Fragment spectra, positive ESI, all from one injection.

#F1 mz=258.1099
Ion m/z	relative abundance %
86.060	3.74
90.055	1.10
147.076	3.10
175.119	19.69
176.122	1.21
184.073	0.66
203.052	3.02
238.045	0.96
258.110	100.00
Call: The ion is C8H21NO6P+. This scan alone may not settle the call.

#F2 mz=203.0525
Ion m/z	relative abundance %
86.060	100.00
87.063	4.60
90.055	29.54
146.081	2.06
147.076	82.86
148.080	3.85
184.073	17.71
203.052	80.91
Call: Not annotated.

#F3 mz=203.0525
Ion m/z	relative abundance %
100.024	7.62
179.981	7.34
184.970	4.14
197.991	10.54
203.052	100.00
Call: Ion formula probably C6H12NaO6+. This spectrum alone may not be enough to confirm it.

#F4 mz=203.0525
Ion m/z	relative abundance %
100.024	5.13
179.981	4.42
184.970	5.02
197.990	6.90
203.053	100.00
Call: Ion formula probably C6H12NaO6+. This spectrum alone may not be enough to confirm it.

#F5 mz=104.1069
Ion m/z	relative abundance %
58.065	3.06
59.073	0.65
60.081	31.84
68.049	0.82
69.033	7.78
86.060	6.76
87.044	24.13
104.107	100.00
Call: The ion is C5H14NO+. May be an in-source fragment.

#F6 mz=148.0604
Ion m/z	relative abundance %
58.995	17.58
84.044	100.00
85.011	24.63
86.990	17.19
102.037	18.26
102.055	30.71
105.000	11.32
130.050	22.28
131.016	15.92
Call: Likely glutamic acid, NC(CCC(=O)O)C(=O)O (C5H9NO4, [M+H]+). Class: Carboxylic acids and derivatives. Estimated probability 0.72.
Candidates for C5H9NO4 [M+H]+, with the chance of each: glutamic acid, NC(CCC(=O)O)C(=O)O (0.72); 4-amino-4-formyloxybutanoic acid, NC(CCC(=O)O)OC=O (0.03); 3-hydroxypropionyl glycine, O=C(O)CNC(=O)CCO (in silico) (0.03); not listed (0.22)
Assigned peaks: 84.044: C4H6NO+; 102.055: C4H8NO2+; 130.050: C5H8NO3+

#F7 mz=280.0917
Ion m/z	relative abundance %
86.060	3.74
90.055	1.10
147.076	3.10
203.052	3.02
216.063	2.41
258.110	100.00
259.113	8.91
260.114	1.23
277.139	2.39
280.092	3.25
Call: The ion is C8H20NNaO6P+. Another ion of the same compound would help confirm this. Some main peaks are unassigned, so the spectrum may be mixed.

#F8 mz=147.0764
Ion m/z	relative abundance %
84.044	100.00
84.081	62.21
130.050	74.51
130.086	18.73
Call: Likely Glutamine, NC(=O)CCC(N)C(=O)O (C5H10N2O3, [M+H]+). Class: Carboxylic acids and derivatives. Estimated probability 0.89.
Candidates for C5H10N2O3 [M+H]+, with the chance of each: Glutamine, NC(=O)CCC(N)C(=O)O (0.89); not listed (0.11)
Assigned peaks: 84.044: C4H6NO+; 130.050: C5H8NO3+

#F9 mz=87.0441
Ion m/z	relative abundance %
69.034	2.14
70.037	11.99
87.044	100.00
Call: The ion is C4H7O2+. This scan alone may not settle the call.

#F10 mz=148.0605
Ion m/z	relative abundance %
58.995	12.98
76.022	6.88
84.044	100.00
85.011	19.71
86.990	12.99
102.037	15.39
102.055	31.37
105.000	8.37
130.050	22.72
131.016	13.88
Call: Likely glutamic acid, NC(CCC(=O)O)C(=O)O (C5H9NO4, [M+H]+). Class: Carboxylic acids and derivatives. Estimated probability 0.72.
Candidates for C5H9NO4 [M+H]+, with the chance of each: glutamic acid, NC(CCC(=O)O)C(=O)O (0.72); 4-amino-4-formyloxybutanoic acid, NC(CCC(=O)O)OC=O (0.03); 3-hydroxypropionyl glycine, O=C(O)CNC(=O)CCO (in silico) (0.03); not listed (0.22)
Assigned peaks: 84.044: C4H6NO+; 102.055: C4H8NO2+; 130.050: C5H8NO3+

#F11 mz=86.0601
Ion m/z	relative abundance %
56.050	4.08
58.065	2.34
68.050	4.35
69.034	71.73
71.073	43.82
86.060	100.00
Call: Ion formula probably C4H8NO+. May be an in-source fragment. Estimated probability 0.88.
Assigned peaks: 56.050: C3H6N+; 68.050: C4H6N+; 69.034: C4H5O+; 86.060: C4H8NO+ (precursor)

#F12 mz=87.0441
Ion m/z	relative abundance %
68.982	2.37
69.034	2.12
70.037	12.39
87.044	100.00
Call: The ion is C4H7O2+.

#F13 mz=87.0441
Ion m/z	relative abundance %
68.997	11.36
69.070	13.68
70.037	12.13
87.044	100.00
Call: Ion formula probably C4H7O2+.

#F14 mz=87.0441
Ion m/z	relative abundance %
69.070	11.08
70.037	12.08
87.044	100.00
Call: The ion is C4H7O2+. This scan alone may not settle the call.

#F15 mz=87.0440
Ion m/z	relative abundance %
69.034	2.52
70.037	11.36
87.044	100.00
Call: The ion is C4H7O2+. This scan alone may not settle the call.

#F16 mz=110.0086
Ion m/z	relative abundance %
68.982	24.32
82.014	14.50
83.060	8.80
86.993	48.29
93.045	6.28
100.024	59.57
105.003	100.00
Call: Reads as magnesium adduct ion (MgC3H4NO2+). Estimated probability 0.96.

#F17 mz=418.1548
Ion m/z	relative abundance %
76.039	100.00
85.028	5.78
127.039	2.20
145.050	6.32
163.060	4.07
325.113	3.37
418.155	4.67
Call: Candidate ion formulas, none certain: C14H28NO13+ 0.62. Assuming C14H28NO13+: peaks explained: 163.060 C6H11O5+, 145.050 C6H9O4+, 85.028 C4H5O2+.

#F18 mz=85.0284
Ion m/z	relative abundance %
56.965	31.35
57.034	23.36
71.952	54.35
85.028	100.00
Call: Ion formula probably C4H5O2+. May be an in-source fragment.

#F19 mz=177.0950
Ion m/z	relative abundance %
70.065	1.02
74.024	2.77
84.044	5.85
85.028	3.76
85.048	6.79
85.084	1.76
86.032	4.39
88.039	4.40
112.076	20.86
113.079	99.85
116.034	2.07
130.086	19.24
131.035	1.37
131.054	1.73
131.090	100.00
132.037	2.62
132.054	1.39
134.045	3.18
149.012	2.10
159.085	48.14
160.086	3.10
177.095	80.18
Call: The ion is C7H14NO4+. The selected precursor is its M+1 isotope peak.
